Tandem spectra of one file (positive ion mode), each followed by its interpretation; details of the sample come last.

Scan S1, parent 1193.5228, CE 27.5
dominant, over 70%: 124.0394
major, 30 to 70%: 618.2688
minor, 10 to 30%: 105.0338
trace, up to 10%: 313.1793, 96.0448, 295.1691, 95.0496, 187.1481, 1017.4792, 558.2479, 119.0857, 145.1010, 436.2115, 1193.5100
Low-mass fragments fit 124.0394 C6H6NO2+, 96.0448 C5H6NO+.

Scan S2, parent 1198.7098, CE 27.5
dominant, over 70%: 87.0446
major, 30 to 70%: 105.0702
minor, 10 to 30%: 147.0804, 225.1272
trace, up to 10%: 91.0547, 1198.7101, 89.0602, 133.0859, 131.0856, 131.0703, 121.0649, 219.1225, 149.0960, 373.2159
Low-mass fragments fit 149.0960 C10H13O+, 133.0859 C6H13O3+, 131.0856 C10H11+, 131.0703 C6H11O3+, 121.0649 C8H9O+, 105.0702 C8H9+, 91.0547 C7H7+, 89.0602 C4H9O2+, 87.0446 C4H7O2+.

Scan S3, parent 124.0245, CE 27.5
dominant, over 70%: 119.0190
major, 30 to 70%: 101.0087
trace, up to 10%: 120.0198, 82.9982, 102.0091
Reads as magnesium adduct ion (MgC4H6NO2+).

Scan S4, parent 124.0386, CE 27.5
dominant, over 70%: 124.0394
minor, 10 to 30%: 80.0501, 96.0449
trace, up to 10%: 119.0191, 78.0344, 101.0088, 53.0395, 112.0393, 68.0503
Mass differences fit CO to 96.0449. Low-mass fragments fit 96.0449 C5H6NO+, 80.0501 C5H6N+, 78.0344 C5H4N+.

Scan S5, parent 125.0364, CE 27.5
dominant, over 70%: 111.0208 [C2H8O3P+ loss of CH2]
minor, 10 to 30%: 125.0360 [precursor]
trace, up to 10%: 63.0008, 120.0199, 81.0107, 108.0447, 93.0105, 121.0165, 80.0502
Tentatively Dimethyl methylphosphonate, COP(C)(=O)OC (C3H9O3P, [M+H]+).
Ranked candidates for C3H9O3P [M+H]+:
- Dimethyl methylphosphonate, COP(C)(=O)OC 58%
- none of these 42%

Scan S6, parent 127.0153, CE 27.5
dominant, over 70%: 127.0155 [precursor]
minor, 10 to 30%: 113.0001 [CH6O4P+ loss of CH2]
trace, up to 10%: 78.9950, 64.9796, 53.0396
Tentatively Dimethyl phosphate, COP(=O)(O)OC (C2H7O4P, [M+H]+). Class: Organic phosphoric acids and derivatives.
Ranked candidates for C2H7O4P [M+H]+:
- Dimethyl phosphate, COP(=O)(O)OC 60%
- O=P(O)(O)CCO 14%
- none of these 26%

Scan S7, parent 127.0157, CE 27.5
dominant, over 70%: 127.0156 [precursor]
minor, 10 to 30%: 113.0002 [CH6O4P+ loss of CH2]
trace, up to 10%: 78.9950, 109.0289, 81.0343, 110.0606, 69.0342, 81.0453, 81.0705, 53.0394, 82.0657, 97.0288, 55.0187, 109.0482
[M+H]+ of C2H7O4P, probably Dimethyl phosphate, COP(=O)(O)OC. Class: Organic phosphoric acids and derivatives.
Ranked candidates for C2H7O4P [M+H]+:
- Dimethyl phosphate, COP(=O)(O)OC 88%
- none of these 12%

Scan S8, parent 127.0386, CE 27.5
dominant, over 70%: 113.0001, 69.0343 [C4H5O+ loss of C2H2O2]
major, 30 to 70%: 81.0341 [C5H5O+ loss of CH2O2], 97.0289 [C5H5O2+ loss of CH2O], 127.0389 [precursor]
minor, 10 to 30%: 53.0394 [C4H5+ loss of C2H2O3], 78.9950, 109.0287 [C6H5O2+ loss of H2O], 71.0498 [C4H7O+ loss of C2O2]
trace, up to 10%: 55.0187 [C3H3O+ loss of C3H4O2], 83.0134 [C4H3O2+ loss of C2H4O], 99.0446 [C5H7O2+ loss of CO], 57.0343 [C3H5O+ loss of C3H2O2], 82.0656
The ion is C6H7O3+.

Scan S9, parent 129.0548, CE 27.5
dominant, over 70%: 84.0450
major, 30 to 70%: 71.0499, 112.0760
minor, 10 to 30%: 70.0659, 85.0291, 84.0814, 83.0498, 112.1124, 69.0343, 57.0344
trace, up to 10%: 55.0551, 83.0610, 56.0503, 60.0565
Mass differences fit CH2O2 to 83.0498, C2H4O2 to 69.0343. Low-mass fragments fit 85.0291 C4H5O2+, 84.0450 C4H6NO+, 83.0610 C4H7N2+, 83.0498 C5H7O+.

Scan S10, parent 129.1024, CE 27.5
dominant, over 70%: 86.0970 [C5H12N+ loss of HNCO], 112.0760 [C6H10NO+ loss of NH3]
major, 30 to 70%: 69.0706 [C5H9+ loss of CH4N2O], 129.1023 [precursor]
minor, 10 to 30%: 84.0813 [C5H10N+ loss of CH3NO], 112.1123, 69.0342 [C4H5O+ loss of C2H8N2], 84.0449 [C4H6NO+ loss of C2H7N]
trace, up to 10%: 58.0659 [C3H8N+ loss of C3H5NO], 70.0659, 83.0609, 72.0814, 87.1003, 67.0550
Tentatively piperidine-1-carboxamide, NC(=O)N1CCCCC1 (C6H12N2O, [M+H]+).
Ranked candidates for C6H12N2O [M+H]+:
- piperidine-1-carboxamide, NC(=O)N1CCCCC1 67%
- none of these 33%

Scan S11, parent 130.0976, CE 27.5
dominant, over 70%: 112.0760, 70.0659 [C4H8N+ loss of CH4N2O]
major, 30 to 70%: 71.0499 [C4H7O+ loss of CH5N3], 69.0343 [C4H5O+ loss of CH7N3]
minor, 10 to 30%: 84.0450 [C4H6NO+ loss of CH6N2], 60.0565, 84.0814, 130.0975 [precursor]
trace, up to 10%: 69.0707, 56.0503, 82.0659, 88.0762, 113.0794, 67.0549
Likely formula C5H11N3O ([M+H]+, ion C5H12N3O+).
Ranked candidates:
- 4-guanidinobutanal, N=C(N)NCCCC=O as [M+H]+ 24%
- 1-(diaminomethylidene)pyrrolidin-1-ium-2-ol, NC(N)=[N+]1CCCC1O as [M+H]+ 6%
- none of these 70%

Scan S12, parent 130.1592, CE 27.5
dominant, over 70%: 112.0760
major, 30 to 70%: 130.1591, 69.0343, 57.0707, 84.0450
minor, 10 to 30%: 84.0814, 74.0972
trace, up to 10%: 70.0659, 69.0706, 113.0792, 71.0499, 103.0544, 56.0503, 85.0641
The ion is C8H20N+. Much of the strong signal is not assigned to this ion.

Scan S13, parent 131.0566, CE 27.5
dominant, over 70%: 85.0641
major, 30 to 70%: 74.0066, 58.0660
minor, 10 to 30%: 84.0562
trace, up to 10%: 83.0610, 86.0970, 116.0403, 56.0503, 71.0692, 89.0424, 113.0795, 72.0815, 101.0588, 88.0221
Low-mass fragments fit 83.0610 C4H7N2+.

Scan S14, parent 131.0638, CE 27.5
dominant, over 70%: 131.0638 [precursor]
minor, 10 to 30%: 85.0640, 74.0066 [C2H4NS+ loss of C3H7N], 58.0660 [C3H8N+ loss of C2H3NS]
trace, up to 10%: 84.0562, 83.0610 [C4H7N2+ loss of CH4S], 116.0405, 86.0971, 56.0503 [C3H6N+ loss of C2H5NS], 71.0692, 89.0426 [C4H9S+ loss of CH2N2], 88.0222 [C3H6NS+ loss of C2H5N], 113.0795, 101.0587
Likely formula C5H10N2S ([M+H]+, ion C5H11N2S+).
Ranked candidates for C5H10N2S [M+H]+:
- 5-methyl-2-methylsulfanyl-4,5-dihydro-1H-imidazole, CSC1=NCC(C)N1 8%
- 2-methylsulfanyl-1,4,5,6-tetrahydropyrimidine, CSC1=NCCCN1 3%
- none of these 89%

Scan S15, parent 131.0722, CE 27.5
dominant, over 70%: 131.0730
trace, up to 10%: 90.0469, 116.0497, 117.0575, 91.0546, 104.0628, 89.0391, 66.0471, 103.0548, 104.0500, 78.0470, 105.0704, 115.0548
Low-mass fragments fit 116.0497 C8H6N+, 115.0548 C9H7+, 104.0500 C7H6N+, 103.0548 C8H7+, 91.0546 C7H7+, 89.0391 C7H5+.

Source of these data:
Organism listed for the study: Scutellaria barbata
Instrument: Q Exactive
Project: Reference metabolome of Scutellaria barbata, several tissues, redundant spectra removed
